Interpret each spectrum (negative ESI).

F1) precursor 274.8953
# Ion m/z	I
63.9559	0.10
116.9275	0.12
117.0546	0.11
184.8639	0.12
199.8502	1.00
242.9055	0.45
Likely inorganic or metal-containing ion. (p = 0.80). Retention time: 2.0 min. Energy setting: 21.5.

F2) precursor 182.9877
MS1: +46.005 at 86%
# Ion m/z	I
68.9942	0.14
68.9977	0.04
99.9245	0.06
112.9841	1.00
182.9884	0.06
Likely inorganic or metal-containing ion. A better scan would help confirm this. (p = 0.78). Retention time: 2.0 min. Energy setting: 21.5.

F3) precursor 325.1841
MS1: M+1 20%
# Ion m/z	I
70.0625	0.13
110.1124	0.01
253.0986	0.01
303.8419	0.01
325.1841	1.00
The ion is C18H29O3S-. A better scan would help confirm this. Retention time: 1.9 min. Energy setting: 21.5.

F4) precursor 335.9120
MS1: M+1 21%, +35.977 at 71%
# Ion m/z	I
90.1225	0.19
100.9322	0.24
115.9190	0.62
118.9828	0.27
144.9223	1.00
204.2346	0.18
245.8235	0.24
Likely inorganic or metal-containing ion. (p = 0.80). Retention time: 1.9 min. Energy setting: 21.5.

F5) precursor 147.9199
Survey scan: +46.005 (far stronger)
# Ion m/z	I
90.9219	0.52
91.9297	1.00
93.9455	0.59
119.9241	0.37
Likely inorganic or metal-containing ion. (p = 0.80). Retention time: 1.9 min. Energy setting: 21.5.

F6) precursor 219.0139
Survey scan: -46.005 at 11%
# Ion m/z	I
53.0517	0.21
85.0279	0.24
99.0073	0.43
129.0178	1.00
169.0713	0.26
Tentative composition C7H7O8-. A better scan would help confirm this. Retention time: 2.0 min. Energy setting: 21.5.

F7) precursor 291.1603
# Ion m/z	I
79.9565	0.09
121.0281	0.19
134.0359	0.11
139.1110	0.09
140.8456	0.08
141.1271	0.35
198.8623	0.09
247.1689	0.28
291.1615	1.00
Tentative composition C17H23O4-. A better scan would help confirm this. The spectrum may be mixed. Retention time: 1.9 min. Energy setting: 21.5.

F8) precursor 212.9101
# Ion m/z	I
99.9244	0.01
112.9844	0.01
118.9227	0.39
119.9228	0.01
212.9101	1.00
Likely inorganic or metal-containing ion. (p = 0.80). Retention time: 1.9 min. Energy setting: 21.5.

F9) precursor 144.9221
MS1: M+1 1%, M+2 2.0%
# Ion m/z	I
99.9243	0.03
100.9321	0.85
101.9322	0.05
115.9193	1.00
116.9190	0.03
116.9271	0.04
Likely inorganic or metal-containing ion. (p = 0.80). Retention time: 2.0 min. Energy setting: 21.5.

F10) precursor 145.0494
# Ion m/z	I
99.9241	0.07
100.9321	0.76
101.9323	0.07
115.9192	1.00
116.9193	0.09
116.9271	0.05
Likely inorganic or metal-containing ion. (p = 0.80) The spectrum may be mixed. Retention time: 1.9 min. Energy setting: 21.5.

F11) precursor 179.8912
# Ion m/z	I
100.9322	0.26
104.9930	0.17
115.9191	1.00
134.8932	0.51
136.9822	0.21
Likely inorganic or metal-containing ion. (p = 0.80). Retention time: 1.9 min. Energy setting: 21.5.

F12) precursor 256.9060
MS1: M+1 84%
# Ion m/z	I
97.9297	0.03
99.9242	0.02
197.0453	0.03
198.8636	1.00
Likely inorganic or metal-containing ion. A better scan would help confirm this. (p = 0.78). Retention time: 1.9 min. Energy setting: 21.5.

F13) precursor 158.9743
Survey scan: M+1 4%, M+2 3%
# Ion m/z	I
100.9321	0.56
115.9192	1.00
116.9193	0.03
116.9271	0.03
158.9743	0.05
Likely inorganic or metal-containing ion. (p = 0.80). Retention time: 2.0 min. Energy setting: 21.5.

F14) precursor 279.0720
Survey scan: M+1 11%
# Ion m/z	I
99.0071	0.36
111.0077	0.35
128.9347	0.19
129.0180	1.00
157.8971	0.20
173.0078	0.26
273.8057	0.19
Tentative composition C10H15O9-. A better scan would help confirm this. Retention time: 1.9 min. Energy setting: 21.5.

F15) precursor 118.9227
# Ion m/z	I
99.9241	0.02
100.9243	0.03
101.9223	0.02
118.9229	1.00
Likely inorganic or metal-containing ion. (p = 0.80). Retention time: 2.0 min. Energy setting: 21.5.

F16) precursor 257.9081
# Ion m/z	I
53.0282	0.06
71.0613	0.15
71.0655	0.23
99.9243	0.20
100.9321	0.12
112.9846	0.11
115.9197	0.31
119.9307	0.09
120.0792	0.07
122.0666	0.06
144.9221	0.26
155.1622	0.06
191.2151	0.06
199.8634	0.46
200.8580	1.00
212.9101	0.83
Likely inorganic or metal-containing ion. (p = 0.80). Retention time: 1.9 min. Energy setting: 21.5.

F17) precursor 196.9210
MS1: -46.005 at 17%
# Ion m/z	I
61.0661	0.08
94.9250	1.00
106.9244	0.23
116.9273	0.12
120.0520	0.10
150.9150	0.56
Likely inorganic or metal-containing ion. A better scan would help confirm this. (p = 0.78). Retention time: 2.0 min. Energy setting: 21.5.

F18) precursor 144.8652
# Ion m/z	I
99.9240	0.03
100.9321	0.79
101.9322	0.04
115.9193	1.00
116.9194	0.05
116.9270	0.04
Likely inorganic or metal-containing ion. (p = 0.80) The spectrum may be mixed. Retention time: 2.0 min. Energy setting: 21.5.

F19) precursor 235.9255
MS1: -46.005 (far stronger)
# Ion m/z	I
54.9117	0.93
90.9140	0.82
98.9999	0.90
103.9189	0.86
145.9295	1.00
Likely inorganic or metal-containing ion. (p = 0.65). Retention time: 2.0 min. Energy setting: 21.5.

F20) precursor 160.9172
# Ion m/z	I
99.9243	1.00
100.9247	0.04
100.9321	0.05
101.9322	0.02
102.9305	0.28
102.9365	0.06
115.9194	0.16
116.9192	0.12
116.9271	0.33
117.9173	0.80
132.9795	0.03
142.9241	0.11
Likely inorganic or metal-containing ion. (p = 0.80) The spectrum may be mixed. Retention time: 1.9 min. Energy setting: 21.5.

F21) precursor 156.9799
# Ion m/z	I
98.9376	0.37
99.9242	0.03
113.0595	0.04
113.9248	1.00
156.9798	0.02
Likely inorganic or metal-containing ion. (p = 0.80). Retention time: 1.9 min. Energy setting: 21.5.

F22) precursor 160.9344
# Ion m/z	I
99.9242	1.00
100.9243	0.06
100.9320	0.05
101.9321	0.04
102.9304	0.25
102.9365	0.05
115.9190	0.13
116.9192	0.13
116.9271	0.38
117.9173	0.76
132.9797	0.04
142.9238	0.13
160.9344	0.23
Likely inorganic or metal-containing ion. (p = 0.80) The spectrum may be mixed. Retention time: 1.9 min. Energy setting: 21.5.

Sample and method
Organism: Solanum lycopersicum
Instrument: Thermo Q Exactive Plus Orbitrap
Sample metadata: method: C30 reversed phase, negative mode; treatment: hypoxia (48 h waterlogging); material: roots; strain: Moneymaker; extract: isopropanol/chloroform/methanol lipid extraction
Data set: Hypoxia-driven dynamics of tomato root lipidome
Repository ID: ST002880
